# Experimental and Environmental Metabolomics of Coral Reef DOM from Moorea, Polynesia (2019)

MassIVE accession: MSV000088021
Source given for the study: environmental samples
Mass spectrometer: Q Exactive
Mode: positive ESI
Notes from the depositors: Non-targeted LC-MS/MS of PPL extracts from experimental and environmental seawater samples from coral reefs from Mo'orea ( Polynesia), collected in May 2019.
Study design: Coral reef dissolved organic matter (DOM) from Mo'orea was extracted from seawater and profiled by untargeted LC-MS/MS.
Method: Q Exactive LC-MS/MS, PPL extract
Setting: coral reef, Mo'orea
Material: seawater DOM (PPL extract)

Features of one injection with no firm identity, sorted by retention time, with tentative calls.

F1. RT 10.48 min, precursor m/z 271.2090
77.006 | 5 = C2H5OS+
81.070 | 8 = C6H9+
83.086 | 8 = C6H11+
85.101 | 1 = C6H13+
87.026 | 1 = C4H7S+
91.021 | 3 = C3H7OS+
93.070 | 1 = C7H9+
95.086 | 12 = C7H11+
97.101 | 7 = C7H13+
105.037 | 2 = C4H9OS+
107.086 | 1 = C8H11+
109.101 | 11 = C8H13+
111.117 | 6 = C8H15+
115.058 | 1 = C6H11S+
119.053 | 2 = C5H11OS+
121.101 | 1 = C9H13+
123.117 | 7 = C9H15+
125.133 | 2 = C9H17+
133.068 | 4 = C6H13OS+
135.117 | 1 = C10H15+
137.132 | 4 = C10H17+
147.084 | 2 = C7H15OS+
149.133 | 1 = C11H17+
151.148 | 3 = C11H19+
161.099 | 1 = C8H17OS+
165.164 | 2 = C12H21+
221.227 | 2 = C16H29+ (loss of H2OS)
271.209 | 100 = C16H31OS+ (precursor)
Result: Likely formula C16H30OS ([M+H]+, ion C16H31OS+).

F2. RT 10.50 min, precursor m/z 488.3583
85.065 | 8 = C5H9O+
87.044 | 8 = C4H7O2+
89.060 | 100
93.070 | 15 = C7H9+
95.049 | 7 = C6H7O+
95.086 | 7 = C7H11+
107.085 | 12 = C8H11+
119.085 | 6 = C9H11+
121.065 | 67 = C8H9O+
121.101 | 8 = C9H13+
123.117 | 8 = C9H15+
133.086 | 70
135.080 | 7 = C9H11O+
147.080 | 18 = C10H11O+
149.060 | 11 = C9H9O2+
149.096 | 12 = C10H13O+
151.112 | 8 = C10H15O+
153.091 | 6 = C9H13O2+
163.076 | 7 = C10H11O2+
165.091 | 52 = C10H13O2+
167.107 | 11 = C10H15O2+
177.113 | 18
209.117 | 17 = C12H17O3+
233.190 | 29 = C16H25O+
271.154 | 6 = C14H23O5+
277.216 | 44
359.207 | 73 = C18H31O7+
471.332 | 35 = C26H47O7+ (loss of NH3)
Result: [M+NH4]+ of C26H46O7; best candidate, uncertain: CC(C)(C)CC(C)(C)c1ccc(OCCOCCOCCOCCOCCOCCO)cc1.
Chance of each structure for C26H46O7 [M+NH4]+: CC(C)(C)CC(C)(C)c1ccc(OCCOCCOCCOCCOCCOCCO)cc1, p=52%; something else, p=48%

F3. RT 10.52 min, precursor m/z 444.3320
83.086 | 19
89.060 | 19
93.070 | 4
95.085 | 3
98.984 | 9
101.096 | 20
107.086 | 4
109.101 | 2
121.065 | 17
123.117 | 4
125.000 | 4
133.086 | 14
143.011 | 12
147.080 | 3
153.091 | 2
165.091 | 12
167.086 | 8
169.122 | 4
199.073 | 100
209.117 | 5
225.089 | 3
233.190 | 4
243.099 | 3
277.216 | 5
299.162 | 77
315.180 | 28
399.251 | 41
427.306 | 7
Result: Composition C24H46NO6+; not identified further. Some main peaks are unassigned, so the spectrum may be mixed.

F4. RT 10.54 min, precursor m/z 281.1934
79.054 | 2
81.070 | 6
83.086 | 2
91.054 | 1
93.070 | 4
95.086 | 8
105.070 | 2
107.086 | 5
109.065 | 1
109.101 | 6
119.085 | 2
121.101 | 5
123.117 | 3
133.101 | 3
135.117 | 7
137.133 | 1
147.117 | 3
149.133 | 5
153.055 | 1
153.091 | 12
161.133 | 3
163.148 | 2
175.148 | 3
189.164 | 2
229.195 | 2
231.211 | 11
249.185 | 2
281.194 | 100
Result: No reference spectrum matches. No confident formula. Small ions: 163.148 C12H19+, 161.133 C12H17+, 149.133 C11H17+, 147.117 C11H15+, 137.133 C10H17+, 135.117 C10H15+, 133.101 C10H13+, 123.117 C9H15+, 121.101 C9H13+, 119.085 C9H11+, 109.101 C8H13+, 109.065 C7H9O+, 107.086 C8H11+, 105.070 C8H9+, 95.086 C7H11+, 93.070 C7H9+, 91.054 C7H7+, 83.086 C6H11+, 81.070 C6H9+, 79.054 C6H7+.

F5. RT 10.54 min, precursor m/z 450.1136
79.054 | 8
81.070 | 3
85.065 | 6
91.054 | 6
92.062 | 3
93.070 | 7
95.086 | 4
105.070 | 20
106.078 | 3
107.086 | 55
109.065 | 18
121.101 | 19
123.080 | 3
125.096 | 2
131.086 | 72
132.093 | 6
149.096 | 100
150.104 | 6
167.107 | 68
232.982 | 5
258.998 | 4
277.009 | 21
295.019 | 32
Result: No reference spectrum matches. Candidate ion formulas, none certain: C15H26NNaO11P+ 0.16. Small ions: 167.107 C10H15O2+, 149.096 C10H13O+, 131.086 C10H11+, 121.101 C9H13+, 109.065 C7H9O+, 107.086 C8H11+, 105.070 C8H9+, 93.070 C7H9+, 91.054 C7H7+, 85.065 C5H9O+, 79.054 C6H7+.

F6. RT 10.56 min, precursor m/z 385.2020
79.054 | 5 = C6H7+
81.070 | 13 = C6H9+
85.065 | 12 = C5H9O+
91.054 | 8 = C7H7+
93.070 | 11 = C7H9+
95.086 | 16 = C7H11+
97.065 | 6 = C6H9O+
105.034 | 10 = C7H5O+
105.070 | 8 = C8H9+
107.086 | 11 = C8H11+
109.101 | 12 = C8H13+
111.081 | 6 = C7H11O+
119.086 | 10 = C9H11+
121.101 | 14 = C9H13+
123.080 | 7 = C8H11O+
133.101 | 8 = C10H13+
135.117 | 9 = C10H15+
144.993 | 28 = C3H6NaO3S+
161.132 | 5 = C12H17+
163.076 | 8 = C10H11O2+
263.199 | 8 = C15H28NaO2+
313.181 | 100 = C15H30NaO3S+ (loss of C3H4O2)
317.247 | 16
324.327 | 27
332.265 | 7
335.259 | 13
350.278 | 6
385.203 | 37 = C18H34NaO5S+ (precursor)
Result: Likely formula C18H34O5S ([M+Na]+, ion C18H34NaO5S+).

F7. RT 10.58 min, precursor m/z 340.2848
81.070 | 5 = C6H9+
95.086 | 30 = C7H11+
97.101 | 14 = C7H13+
107.086 | 3
109.101 | 5 = C8H13+
112.112 | 2
122.097 | 3
123.081 | 5 = C8H11O+
140.107 | 100 = C8H14NO+
154.123 | 5 = C9H16NO+
158.118 | 91 = C8H16NO2+
161.096 | 2
161.132 | 3
186.149 | 10 = C10H20NO2+
291.196 | 2
295.209 | 41
298.217 | 3
Result: Likely formula C20H37NO3 ([M+H]+, ion C20H38NO3+).

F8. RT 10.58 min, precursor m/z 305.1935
79.054 | 1 = C6H7+
81.070 | 2 = C6H9+
83.086 | 2 = C6H11+
89.060 | 2
95.086 | 2 = C7H11+
97.101 | 2 = C7H13+
105.070 | 8 = C8H9+
107.085 | 2 = C8H11+
109.101 | 2 = C8H13+
119.086 | 1 = C9H11+
133.065 | 11 = C9H9O+
135.080 | 11 = C9H11O+
145.101 | 1 = C11H13+
149.042 | 1 = C9H9S+
151.076 | 6
161.042 | 1 = C10H9S+
163.058 | 2 = C10H11S+
175.058 | 4 = C11H11S+
177.073 | 2 = C11H13S+
189.073 | 4 = C12H13S+
191.089 | 1 = C12H15S+
203.089 | 5 = C13H15S+
217.105 | 5 = C14H17S+ (loss of C5H12O)
231.121 | 3 = C15H19S+ (loss of C4H10O)
245.136 | 2 = C16H21S+ (loss of C3H8O)
255.211 | 3 = C19H27+ (loss of H2OS)
260.213 | 1 = C18H28O+•
305.194 | 100 = C19H29OS+ (precursor)
Result: Ion formula probably C19H29OS+. A better scan would help confirm this.

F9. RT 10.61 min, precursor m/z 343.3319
81.070 | 46 = C6H9+
83.086 | 27 = C6H11+
93.070 | 15 = C7H9+
95.086 | 62 = C7H11+
97.101 | 28 = C7H13+
105.033 | 32
107.085 | 17 = C8H11+
109.101 | 41 = C8H13+
111.117 | 14 = C8H15+
119.086 | 11 = C9H11+
121.101 | 23 = C9H13+
123.117 | 21 = C9H15+
133.101 | 14 = C10H13+
135.117 | 20 = C10H15+
137.133 | 15 = C10H17+
147.117 | 10 = C11H15+
149.133 | 13 = C11H17+
155.143 | 16 = C10H19O+
161.133 | 10 = C12H17+
163.076 | 42
245.226 | 26
263.237 | 31
281.248 | 19
293.250 | 14
298.229 | 12
298.274 | 100 = C18H36NO2+ (loss of C2H7N)
299.258 | 41
325.256 | 23
Result: Ion formula probably C20H43N2O2+. This spectrum alone may not be enough to confirm it.

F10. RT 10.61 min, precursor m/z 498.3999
81.070 | 2
83.086 | 8 = C6H11+
85.065 | 3
85.101 | 65 = C6H13+
87.044 | 9 = C4H7O2+
87.081 | 4 = C5H11O+
89.060 | 100 = C4H9O2+
97.101 | 3
99.117 | 8 = C7H15+
103.075 | 3
107.086 | 3
117.091 | 13 = C6H13O2+
131.070 | 2
131.107 | 7 = C7H15O2+
133.086 | 29 = C6H13O3+
135.080 | 3
135.102 | 2
141.164 | 9 = C10H21+
147.102 | 2
159.117 | 2
163.075 | 2
175.134 | 4 = C9H19O3+
177.112 | 9 = C8H17O4+
185.190 | 9 = C12H25O+
191.127 | 3
229.216 | 19 = C14H29O2+
273.243 | 19 = C16H33O3+
481.374 | 7 = C25H53O8+ (loss of NH3)
Result: [M+NH4]+ of C25H52O8; a weak lead is CCCCCCCCCCCOCCOCCOCCOCCOCCOCCOCCO or something close to it. Class: Organooxygen compounds.

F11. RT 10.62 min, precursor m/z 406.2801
81.070 | 6 = C6H9+
85.065 | 5 = C5H9O+
93.070 | 4
95.049 | 5 = C6H7O+
95.085 | 5 = C7H11+
103.075 | 4
107.086 | 4
109.101 | 7 = C8H13+
111.008 | 5 = C5H3O3+
113.060 | 7 = C6H9O2+
127.075 | 11 = C7H11O2+
129.018 | 100 = C5H5O4+
135.117 | 5 = C10H15+
137.096 | 25 = C9H13O+
145.086 | 5 = C7H13O3+
153.128 | 6 = C10H17O+
157.013 | 8 = C6H5O5+
185.081 | 87 = C9H13O4+
185.153 | 4 = C11H21O2+
199.133 | 14 = C11H19O3+
213.149 | 85 = C12H21O3+
223.064 | 4
251.007 | 30
259.154 | 26 = C13H23O5+
265.180 | 7
289.202 | 5 = C15H29O5+
297.206 | 10 = C17H29O4+
389.111 | 19
Result: [M+NH4]+ of C20H36O7; a weak lead is CCCCCCOC(=O)C(O)(CC(=O)OCCCC)CC(=O)OCCCC or something close to it. Class: Carboxylic acids and derivatives.
Chance of each structure for C20H36O7 [M+NH4]+: CCCCCCOC(=O)C(O)(CC(=O)OCCCC)CC(=O)OCCCC, p=25%; CCCCCCOC(=O)CC(O)(CC(=O)OCCCC)C(=O)OCCCC (in silico), p=10%; something else, p=65%

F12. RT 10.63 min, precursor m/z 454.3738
83.086 | 8 = C6H11+
85.101 | 66 = C6H13+
87.044 | 9 = C4H7O2+
87.081 | 3
89.060 | 100 = C4H9O2+
97.101 | 3
99.117 | 7 = C7H15+
103.075 | 3
117.091 | 12 = C6H13O2+
131.107 | 8 = C7H15O2+
133.086 | 25 = C6H13O3+
141.164 | 8 = C10H21+
147.102 | 4
175.133 | 4
177.112 | 5 = C8H17O4+
185.190 | 9 = C12H25O+
191.128 | 3
229.216 | 18 = C14H29O2+
273.242 | 16
437.348 | 11 = C23H49O7+ (loss of NH3)
Result: [M+NH4]+ of C23H48O7; a weak lead is CCCCCCCCCCCOCCOCCOCCOCCOCCOCCO or something close to it.

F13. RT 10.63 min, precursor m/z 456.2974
79.054 | 4
85.065 | 7 = C5H9O+
85.101 | 6 = C6H13+
89.060 | 12
90.063 | 4
93.070 | 4
95.086 | 4 = C7H11+
103.075 | 4 = C5H11O2+
105.070 | 18 = C8H9+
107.086 | 7 = C8H11+
109.101 | 10 = C8H13+
121.101 | 4
131.086 | 5 = C10H11+
133.065 | 26 = C9H9O+
135.081 | 25 = C9H11O+
149.096 | 9 = C10H13O+
151.076 | 14 = C9H11O2+
155.107 | 4
159.081 | 7 = C11H11O+
161.096 | 7 = C11H13O+
165.091 | 11 = C10H13O2+
167.107 | 6 = C10H15O2+
173.117 | 5 = C9H17O3+
191.107 | 6 = C12H15O2+
199.133 | 100 = C11H19O3+
273.169 | 3
331.191 | 3
333.206 | 13
Result: Ion formula probably C24H42NO7+. A better scan would help confirm this.

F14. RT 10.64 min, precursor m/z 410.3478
83.086 | 6 = C6H11+
85.101 | 37 = C6H13+
87.044 | 6 = C4H7O2+
89.060 | 100
97.101 | 2
99.117 | 2
103.075 | 3
117.091 | 4
131.107 | 10 = C7H15O2+
133.086 | 9
141.164 | 3
147.102 | 4
177.112 | 9
229.216 | 19
273.242 | 3
335.279 | 2
393.321 | 13 = C21H45O6+ (loss of NH3)
Result: [M+NH4]+ of C21H44O6; a weak lead is 2-[2-[2-[2-(2-undecoxyethoxy)ethoxy]ethoxy]ethoxy]ethanol, CCCCCCCCCCCOCCOCCOCCOCCOCCO or something close to it.

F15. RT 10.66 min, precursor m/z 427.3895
95.086 | 5 = C7H11+
109.101 | 5 = C8H13+
154.123 | 17 = C9H16NO+
155.126 | 8
186.149 | 24 = C10H20NO2+
187.152 | 16
324.326 | 100 = C21H42NO+
363.272 | 2
395.299 | 5
Result: [M+H]+ of C25H50N2O3; a weak lead is carboxymethyl-dimethyl-[3-(octadecanoylamino)propyl]azanium, CCCCCCCCCCCCCCCCCC(=O)NCCC[N+](C)(C)CC(=O)[O-] or something close to it.
Chance of each structure for C25H50N2O3 [M+H]+: carboxymethyl-dimethyl-[3-(octadecanoylamino)propyl]azanium, CCCCCCCCCCCCCCCCCC(=O)NCCC[N+](C)(C)CC(=O)[O-], p=57%; CC(C)CCCCCCCCCCCCCCC(=O)NCCC[N+](C)(C)CC(=O)[O-], p=3%; something else, p=40%

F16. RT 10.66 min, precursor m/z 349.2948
83.086 | 12 = C6H11+
85.065 | 17 = C5H9O+
85.101 | 100 = C6H13+
86.068 | 5
87.044 | 11 = C4H7O2+
87.081 | 4
89.060 | 92
95.086 | 12 = C7H11+
96.089 | 6
97.101 | 5 = C7H13+
99.117 | 8 = C7H15+
103.075 | 37 = C5H11O2+
104.079 | 11
107.070 | 3
117.091 | 8 = C6H13O2+
133.086 | 26
141.091 | 7 = C8H13O2+
141.164 | 8 = C10H21+
142.094 | 6
151.097 | 4
159.102 | 9 = C8H15O3+
160.105 | 7
173.117 | 13 = C9H17O3+
174.121 | 10
185.190 | 6 = C12H25O+
191.128 | 3
229.216 | 3
273.242 | 4 = C16H33O3+ (loss of C3H8O2)
Result: Likely formula C19H40O5 ([M+H]+, ion C19H41O5+).
Chance of each structure for C19H40O5 [M+H]+: CCCCCCCCCCOCCOCCOCCOCC(C)O (in silico), p=8%; CCCCCCCCCCOCC(C)OCCOCCOCCO (in silico), p=3%; CCCCCCCCCCOCCOCCOCCOCCCO (in silico), p=3%; something else, p=86%

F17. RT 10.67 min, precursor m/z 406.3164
81.070 | 56 = C6H9+
83.086 | 25 = C6H11+
85.065 | 42 = C5H9O+
93.070 | 25 = C7H9+
95.049 | 34 = C6H7O+
95.086 | 100 = C7H11+
107.086 | 33 = C8H11+
109.101 | 99 = C8H13+
111.044 | 26 = C6H7O2+
113.060 | 43 = C6H9O2+
113.096 | 23 = C7H13O+
127.075 | 39 = C7H11O2+
127.112 | 33 = C8H15O+
129.018 | 61 = C5H5O4+
133.101 | 27 = C10H13+
143.071 | 33 = C7H11O3+
155.107 | 26 = C9H15O2+
161.081 | 22 = C7H13O4+
171.102 | 51 = C9H15O3+
173.118 | 31 = C9H17O3+
185.081 | 37 = C9H13O4+
185.117 | 30 = C10H17O3+
187.133 | 25 = C10H19O3+
199.133 | 53 = C11H19O3+
213.148 | 41 = C12H21O3+
239.165 | 93
257.175 | 41
297.206 | 30
Result: Likely formula C21H40O6 ([M+NH4]+, ion C21H44NO6+). Class: Fatty Acyls. A better scan would help confirm this.
Chance of each structure for C21H40O6 [M+NH4]+: CCCCOCCOCCOC(=O)CCCCCCCCCCCC(=O)O (in silico), p=15%; something else, p=85%

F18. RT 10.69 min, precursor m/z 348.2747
81.070 | 3
85.065 | 46 = C5H9O+
89.060 | 3
93.070 | 3
95.086 | 35 = C7H11+
103.075 | 100 = C5H11O2+
107.086 | 3
109.101 | 3
123.117 | 8 = C9H15+
141.091 | 30 = C8H13O2+
153.091 | 5 = C9H13O2+
159.102 | 41 = C8H15O3+
159.138 | 3
173.117 | 64 = C9H17O3+
213.148 | 2
307.209 | 6
Result: Likely formula C18H34O5 ([M+NH4]+, ion C18H38NO5+).

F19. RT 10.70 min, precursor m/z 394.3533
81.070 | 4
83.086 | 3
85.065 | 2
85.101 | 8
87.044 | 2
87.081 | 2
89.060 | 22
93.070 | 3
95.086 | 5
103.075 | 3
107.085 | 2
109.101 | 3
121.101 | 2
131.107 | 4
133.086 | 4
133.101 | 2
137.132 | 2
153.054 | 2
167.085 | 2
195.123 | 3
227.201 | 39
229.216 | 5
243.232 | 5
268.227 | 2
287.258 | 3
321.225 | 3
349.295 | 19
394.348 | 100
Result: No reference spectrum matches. No confident formula. Neutral losses: C2H7N to 349.295. Small ions: 153.054 C8H9O3+, 133.101 C10H13+, 133.086 C6H13O3+, 131.107 C7H15O2+, 109.101 C8H13+, 107.085 C8H11+, 103.075 C5H11O2+, 95.086 C7H11+, 93.070 C7H9+, 89.060 C4H9O2+, 87.081 C5H11O+, 87.044 C4H7O2+, 85.101 C6H13+, 83.086 C6H11+, 81.070 C6H9+.
